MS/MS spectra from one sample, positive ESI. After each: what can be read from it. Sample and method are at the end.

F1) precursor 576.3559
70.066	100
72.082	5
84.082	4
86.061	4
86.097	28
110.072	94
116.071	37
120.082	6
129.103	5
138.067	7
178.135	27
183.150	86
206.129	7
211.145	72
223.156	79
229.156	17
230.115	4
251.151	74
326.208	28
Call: Low-mass fragments fit 138.067 C6H8N3O+, 129.103 C6H13N2O+, 120.082 C8H10N+, 116.071 C5H10NO2+, 110.072 C5H8N3+, 86.097 C5H12N+, 72.082 C4H10N+. Commonly read as 110.072 (histidine immonium), 86.097 (leucine or isoleucine immonium), though other structures fit. Retention 262 s.

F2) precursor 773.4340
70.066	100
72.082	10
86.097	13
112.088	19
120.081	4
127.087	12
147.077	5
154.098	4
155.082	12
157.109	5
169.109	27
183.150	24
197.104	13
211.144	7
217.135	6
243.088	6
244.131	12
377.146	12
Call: Tentative composition C36H57N10O9+. (p = 0.53). Retention 261 s.
Annotated peaks: 70.066 C4H8N+; 72.082 C4H10N+; 86.097 C5H12N+; 112.088 C5H10N3+; 120.081 C8H10N+; 127.087 C6H11N2O+; 147.077 C5H11N2O3+; 154.098 C7H12N3O+; 155.082 C7H11N2O2+; 157.109 C6H13N4O+; 169.109 C7H13N4O+; 183.150 C10H19N2O+; 211.144 C11H19N2O2+; 217.135 C13H17N2O+; 243.088 C12H11N4O2+

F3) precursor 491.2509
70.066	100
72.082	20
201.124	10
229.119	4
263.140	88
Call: Composition C24H35N4O7+; not identified further. This scan alone may not settle the call. (p = 0.94). Retention 251 s.
Annotated peaks: 70.066 C4H8N+; 72.082 C4H10N+; 201.124 C9H17N2O3+; 229.119 C10H17N2O4+; 263.140 C14H19N2O3+

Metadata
Organism or sample type: Akkermansia muciniphila
Mass spectrometer: Q Exactive
Treatment: chemical mixture added
Time: 24 h
Strain: ATCC BAA-835
Method: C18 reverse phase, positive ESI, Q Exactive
Extract: methanol-water 1:1
Data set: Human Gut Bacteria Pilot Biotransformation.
